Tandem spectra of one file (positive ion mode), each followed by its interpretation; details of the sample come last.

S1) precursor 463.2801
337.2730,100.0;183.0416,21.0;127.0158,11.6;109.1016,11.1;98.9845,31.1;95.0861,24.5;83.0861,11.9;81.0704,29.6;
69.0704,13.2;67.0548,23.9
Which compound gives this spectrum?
[M+H]+ of C23H43O7P; a weak lead is CCCCCC=CCC=CCCCCCCCC(=O)OCC(O)COP(=O)(O)OCC or something close to it. Likely class: Glycerophospholipids. Estimated probability 0.60. RT = 3.9 min.
Structure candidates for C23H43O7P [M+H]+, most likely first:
CCCCCC=CCC=CCCCCCCCC(=O)OCC(O)COP(=O)(O)OCC (60%)
CCCCCC=CCC=CCCCCCCCC(=O)OC(CO)COP(=O)(O)OCC (in silico) (3%)
something else (37%)

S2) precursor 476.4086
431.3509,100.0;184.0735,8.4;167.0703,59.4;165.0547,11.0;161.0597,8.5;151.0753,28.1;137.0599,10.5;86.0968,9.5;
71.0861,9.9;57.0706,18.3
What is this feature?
Fragments with one fitting formula: 86.0968 C5H12N+, 71.0861 C5H11+, 57.0706 C4H9+. No confident formula. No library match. RT = 3.9 min

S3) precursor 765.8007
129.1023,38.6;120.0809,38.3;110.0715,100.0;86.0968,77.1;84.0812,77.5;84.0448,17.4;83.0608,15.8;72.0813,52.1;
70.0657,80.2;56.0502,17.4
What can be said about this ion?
Fragments with one fitting formula: 110.0715 C5H8N3+, 86.0968 C5H12N+, 84.0812 C5H10N+, 72.0813 C4H10N+, 70.0657 C4H8N+. Commonly read as 110.0715 (histidine immonium), 86.0968 (leucine or isoleucine immonium), 84.0812 (lysine or pipecolate immonium), though other structures fit. No confident formula. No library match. RT = 5.9 min

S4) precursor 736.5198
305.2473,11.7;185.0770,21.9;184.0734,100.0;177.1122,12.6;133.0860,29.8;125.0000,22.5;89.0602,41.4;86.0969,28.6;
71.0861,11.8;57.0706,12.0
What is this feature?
Fragments with one fitting formula: 89.0602 C4H9O2+, 86.0969 C5H12N+, 71.0861 C5H11+, 57.0706 C4H9+. Commonly read as 89.0602 (polyethylene glycol unit), though other structures fit. No confident formula. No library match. RT = 3.1 min

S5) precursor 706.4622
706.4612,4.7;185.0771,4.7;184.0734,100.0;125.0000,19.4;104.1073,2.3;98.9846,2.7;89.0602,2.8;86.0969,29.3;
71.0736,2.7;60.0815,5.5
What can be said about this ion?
Composition C36H69NO10P+; not identified further. Likely class: Glycerophospholipids. Estimated probability 0.98. RT = 3.1 min

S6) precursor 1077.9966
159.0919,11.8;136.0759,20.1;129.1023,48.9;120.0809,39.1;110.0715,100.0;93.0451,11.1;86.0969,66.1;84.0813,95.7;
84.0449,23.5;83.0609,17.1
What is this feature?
Fragments with one fitting formula: 120.0809 C8H10N+, 110.0715 C5H8N3+, 86.0969 C5H12N+, 84.0813 C5H10N+, 84.0449 C4H6NO+. Commonly read as 120.0809 (phenylalanine immonium), 110.0715 (histidine immonium), 86.0969 (leucine or isoleucine immonium), though other structures fit. No confident formula. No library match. RT = 5.9 min

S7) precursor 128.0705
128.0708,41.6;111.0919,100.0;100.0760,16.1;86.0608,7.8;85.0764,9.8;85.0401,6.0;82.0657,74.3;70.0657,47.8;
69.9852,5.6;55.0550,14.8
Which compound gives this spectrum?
Precursor loses CO to 100.0760, CH2O2 to 82.0657. Composition C6H10NO2+; not identified further. Likely class: Carboxylic acids and derivatives. Estimated probability 1.00. RT = 5.3 min.
Structure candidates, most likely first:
N-Isobutyrylglycine, CC(C)C(=O)NCC(=O)O as [M+H-H2O]+ (11%)
N-butyrylglycine, CCCC(=O)NCC(=O)O as [M+H-H2O]+ (4%)
Baikiain, O=C(O)C1CC=CCN1 as [M+H]+ (3%)
something else (82%)

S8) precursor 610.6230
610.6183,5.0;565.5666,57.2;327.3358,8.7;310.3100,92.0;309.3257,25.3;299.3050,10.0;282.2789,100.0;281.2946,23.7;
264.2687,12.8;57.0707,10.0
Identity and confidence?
Precursor loses C2H7N to 565.5666. Fragments with one fitting formula: 57.0707 C4H9+. Formula candidates: C38H80N3O2+ 0.80. Top candidate: [M+H]+ of C38H79N3O2. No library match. RT = 4.6 min

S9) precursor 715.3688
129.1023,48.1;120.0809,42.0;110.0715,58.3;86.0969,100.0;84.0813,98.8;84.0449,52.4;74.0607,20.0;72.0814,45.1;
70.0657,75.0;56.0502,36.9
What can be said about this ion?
Fragments with one fitting formula: 110.0715 C5H8N3+, 86.0969 C5H12N+, 84.0813 C5H10N+, 84.0449 C4H6NO+, 70.0657 C4H8N+. Commonly read as 110.0715 (histidine immonium), 86.0969 (leucine or isoleucine immonium), 84.0813 (lysine or pipecolate immonium), though other structures fit. Formula candidates: C41H55N4O3S2+ 0.22. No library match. RT = 5.9 min

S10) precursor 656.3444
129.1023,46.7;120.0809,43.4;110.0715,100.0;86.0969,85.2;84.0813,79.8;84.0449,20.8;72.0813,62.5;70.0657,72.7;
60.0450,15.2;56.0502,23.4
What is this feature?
Fragments with one fitting formula: 110.0715 C5H8N3+, 86.0969 C5H12N+, 84.0813 C5H10N+, 72.0813 C4H10N+, 70.0657 C4H8N+. Commonly read as 110.0715 (histidine immonium), 86.0969 (leucine or isoleucine immonium), 84.0813 (lysine or pipecolate immonium), though other structures fit. No confident formula. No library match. RT = 5.9 min

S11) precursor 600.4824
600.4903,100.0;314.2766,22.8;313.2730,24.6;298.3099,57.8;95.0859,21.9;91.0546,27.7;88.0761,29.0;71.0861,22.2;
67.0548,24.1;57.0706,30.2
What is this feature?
Formula candidates: C34H66NO7+ 0.87. If C34H66NO7+: main product ions: 298.3099 C19H40NO+, 57.0706 C4H9+. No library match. RT = 3.6 min

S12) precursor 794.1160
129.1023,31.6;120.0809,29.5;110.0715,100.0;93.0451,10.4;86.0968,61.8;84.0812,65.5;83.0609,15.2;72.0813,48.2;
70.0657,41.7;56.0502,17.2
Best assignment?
Fragments with one fitting formula: 110.0715 C5H8N3+, 86.0968 C5H12N+, 84.0812 C5H10N+, 72.0813 C4H10N+, 70.0657 C4H8N+. Commonly read as 110.0715 (histidine immonium), 86.0968 (leucine or isoleucine immonium), 84.0812 (lysine or pipecolate immonium), though other structures fit. No confident formula. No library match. RT = 5.9 min

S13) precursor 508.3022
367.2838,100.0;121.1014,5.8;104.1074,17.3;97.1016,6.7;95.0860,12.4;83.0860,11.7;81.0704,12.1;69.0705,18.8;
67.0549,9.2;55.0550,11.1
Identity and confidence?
Precursor loses C2H8NO4P to 367.2838. Ion C24H47NO8P+, likely [M+H]+ of C24H46NO8P; structure open. Estimated probability 0.87. RT = 3.0 min.
Structure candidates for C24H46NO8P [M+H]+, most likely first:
CCCCCCCCC=CCCCCCCCC(=O)OCC(COP(=O)(O)OCCN)OC=O (in silico) (7%)
something else (93%)

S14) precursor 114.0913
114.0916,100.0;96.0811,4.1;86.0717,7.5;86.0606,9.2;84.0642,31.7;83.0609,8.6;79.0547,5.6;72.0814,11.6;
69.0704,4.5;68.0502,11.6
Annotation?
Precursor loses C2H4 to 86.0606, H2O + NH3 to 79.0547, C2H2O to 72.0814, C2H6O to 68.0502. Composition C6H12NO+; not identified further. Estimated probability 1.00. RT = 4.4 min

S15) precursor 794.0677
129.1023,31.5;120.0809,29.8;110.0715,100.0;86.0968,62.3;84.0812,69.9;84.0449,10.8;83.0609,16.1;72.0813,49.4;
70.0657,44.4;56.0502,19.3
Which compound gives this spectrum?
Fragments with one fitting formula: 110.0715 C5H8N3+, 86.0968 C5H12N+, 84.0812 C5H10N+, 72.0813 C4H10N+, 70.0657 C4H8N+. Commonly read as 110.0715 (histidine immonium), 86.0968 (leucine or isoleucine immonium), 84.0812 (lysine or pipecolate immonium), though other structures fit. No confident formula. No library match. RT = 5.9 min

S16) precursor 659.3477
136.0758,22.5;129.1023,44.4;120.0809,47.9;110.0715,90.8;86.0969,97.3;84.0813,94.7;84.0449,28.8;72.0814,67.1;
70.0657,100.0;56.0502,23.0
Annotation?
Fragments with one fitting formula: 110.0715 C5H8N3+, 86.0969 C5H12N+, 84.0813 C5H10N+, 72.0814 C4H10N+, 70.0657 C4H8N+. Commonly read as 110.0715 (histidine immonium), 86.0969 (leucine or isoleucine immonium), 84.0813 (lysine or pipecolate immonium), though other structures fit. No confident formula. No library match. RT = 6.0 min

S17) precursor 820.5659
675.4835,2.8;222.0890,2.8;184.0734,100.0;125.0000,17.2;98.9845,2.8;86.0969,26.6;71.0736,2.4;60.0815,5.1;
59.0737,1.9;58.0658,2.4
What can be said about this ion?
Ion formula probably C43H83NO11P+. Likely class: Glycerophospholipids. Estimated probability 0.63. RT = 3.8 min

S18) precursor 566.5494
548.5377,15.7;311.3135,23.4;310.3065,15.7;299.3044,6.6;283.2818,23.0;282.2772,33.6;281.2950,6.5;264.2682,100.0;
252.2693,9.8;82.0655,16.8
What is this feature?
Tentatively the lipid Cer 36:1;O2 (C36H71NO3, [M+H]+). Estimated probability 0.55. RT = 4.5 min

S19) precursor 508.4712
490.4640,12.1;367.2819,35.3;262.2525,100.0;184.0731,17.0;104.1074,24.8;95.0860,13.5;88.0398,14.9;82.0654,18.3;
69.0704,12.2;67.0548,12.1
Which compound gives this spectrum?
Precursor loses H2O to 490.4640. Tentatively the lipid Cer 32:2;O2 (C32H61NO3, [M+H]+). Estimated probability 0.66. RT = 3.7 min

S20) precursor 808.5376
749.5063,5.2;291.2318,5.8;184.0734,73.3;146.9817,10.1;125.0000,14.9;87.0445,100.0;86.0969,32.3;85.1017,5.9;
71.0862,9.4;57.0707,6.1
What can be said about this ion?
Fragments with one fitting formula: 87.0445 C4H7O2+, 86.0969 C5H12N+, 85.1017 C6H13+, 71.0862 C5H11+, 57.0707 C4H9+. No confident formula. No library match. RT = 3.1 min

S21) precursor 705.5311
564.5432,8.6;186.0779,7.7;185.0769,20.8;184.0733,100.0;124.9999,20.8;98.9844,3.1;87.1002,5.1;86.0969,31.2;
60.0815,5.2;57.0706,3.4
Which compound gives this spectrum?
Fragments with one fitting formula: 86.0969 C5H12N+, 60.0815 C3H10N+. No confident formula. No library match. RT = 3.9 min

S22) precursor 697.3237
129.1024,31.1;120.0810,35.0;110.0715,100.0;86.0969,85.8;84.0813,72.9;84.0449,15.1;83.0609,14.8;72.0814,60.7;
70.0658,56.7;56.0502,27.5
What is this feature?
Fragments with one fitting formula: 110.0715 C5H8N3+, 86.0969 C5H12N+, 84.0813 C5H10N+, 72.0814 C4H10N+, 70.0658 C4H8N+. Commonly read as 110.0715 (histidine immonium), 86.0969 (leucine or isoleucine immonium), 84.0813 (lysine or pipecolate immonium), though other structures fit. No confident formula. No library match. RT = 5.9 min

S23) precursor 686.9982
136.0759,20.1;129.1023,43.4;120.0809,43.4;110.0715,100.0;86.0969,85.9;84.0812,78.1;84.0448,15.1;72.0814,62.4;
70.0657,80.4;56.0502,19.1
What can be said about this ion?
Fragments with one fitting formula: 110.0715 C5H8N3+, 86.0969 C5H12N+, 84.0812 C5H10N+, 72.0814 C4H10N+, 70.0657 C4H8N+. Commonly read as 110.0715 (histidine immonium), 86.0969 (leucine or isoleucine immonium), 84.0812 (lysine or pipecolate immonium), though other structures fit. No confident formula. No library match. RT = 6.0 min

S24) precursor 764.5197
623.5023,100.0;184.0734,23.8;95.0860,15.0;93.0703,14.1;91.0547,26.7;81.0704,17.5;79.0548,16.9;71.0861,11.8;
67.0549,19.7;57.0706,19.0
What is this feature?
Precursor loses C2H8NO4P to 623.5023. Composition C43H75NO8P+; not identified further. Likely class: Glycerophospholipids. Estimated probability 1.00. RT = 5.4 min

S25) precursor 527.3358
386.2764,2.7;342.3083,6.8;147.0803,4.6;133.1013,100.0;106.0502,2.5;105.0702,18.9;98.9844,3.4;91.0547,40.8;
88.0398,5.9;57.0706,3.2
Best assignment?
Ion C32H47O6+, likely [M+H]+ of C32H46O6; structure open. Estimated probability 0.77. RT = 3.4 min

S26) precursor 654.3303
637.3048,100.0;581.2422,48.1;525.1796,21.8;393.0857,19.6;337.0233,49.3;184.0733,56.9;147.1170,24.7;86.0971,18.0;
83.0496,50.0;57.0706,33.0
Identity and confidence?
Precursor loses NH3 to 637.3048. Ion formula probably C33H54NO8P2+. Estimated probability 0.78. RT = 3.3 min

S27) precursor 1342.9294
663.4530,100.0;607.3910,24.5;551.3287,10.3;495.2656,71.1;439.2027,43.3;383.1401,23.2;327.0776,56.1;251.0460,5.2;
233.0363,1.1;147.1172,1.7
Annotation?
Ion formula probably C84H130NO8P2+. Likely class: Organic phosphoric acids and derivatives. Another ion of the same compound would help confirm this. Estimated probability 0.78. RT = 4.9 min

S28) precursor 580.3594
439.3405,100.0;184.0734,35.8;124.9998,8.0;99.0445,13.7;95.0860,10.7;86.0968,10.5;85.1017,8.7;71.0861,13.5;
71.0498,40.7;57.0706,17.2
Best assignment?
Peaks explained: 184.0734 C5H15NO4P+, 99.0445 C5H7O2+, 71.0498 C4H7O+, 57.0706 C4H9+. Composition C28H55NO9P+; not identified further. Likely class: Glycerophospholipids. Estimated probability 0.93. RT = 3.1 min

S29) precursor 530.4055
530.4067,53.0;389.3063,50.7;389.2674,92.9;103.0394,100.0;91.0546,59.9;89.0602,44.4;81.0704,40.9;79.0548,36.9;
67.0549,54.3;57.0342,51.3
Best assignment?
Ion C29H56NO7+, likely [M+NH4]+ of C29H52O7; structure open. This scan alone may not settle the call. Estimated probability 0.80. RT = 3.1 min.
Structure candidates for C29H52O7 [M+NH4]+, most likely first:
CCCCCCCCCCCc1ccc(OCCOCCOCCOCCOCCOCCO)cc1 (in silico) (10%)
CCCCCCCCCc1ccc(OCCOCCOCCOCCOCCOCCOCC)cc1 (8%)
CCCCCCCCCCCC#CC#CCCOCCOCCOCCOCCOCCOCCO (3%)
something else (79%)

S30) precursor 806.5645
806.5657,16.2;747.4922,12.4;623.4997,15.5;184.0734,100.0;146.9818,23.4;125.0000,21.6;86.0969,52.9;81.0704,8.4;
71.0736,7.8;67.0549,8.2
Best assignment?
Precursor loses C3H9N to 747.4922. Probably PC 38:6, C46H80NO8P, as [M+H]+. Estimated probability 0.80. RT = 4.3 min

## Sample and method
Organism: Golden Syrian hamster
Mass spectrometer: Q Exactive Plus
Study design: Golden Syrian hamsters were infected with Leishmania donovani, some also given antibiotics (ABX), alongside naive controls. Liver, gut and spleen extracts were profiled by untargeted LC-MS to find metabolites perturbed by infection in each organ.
Treatment: antibiotics
Method: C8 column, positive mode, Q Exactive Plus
Health: infected with Leishmania donovani
Material: gut
Project: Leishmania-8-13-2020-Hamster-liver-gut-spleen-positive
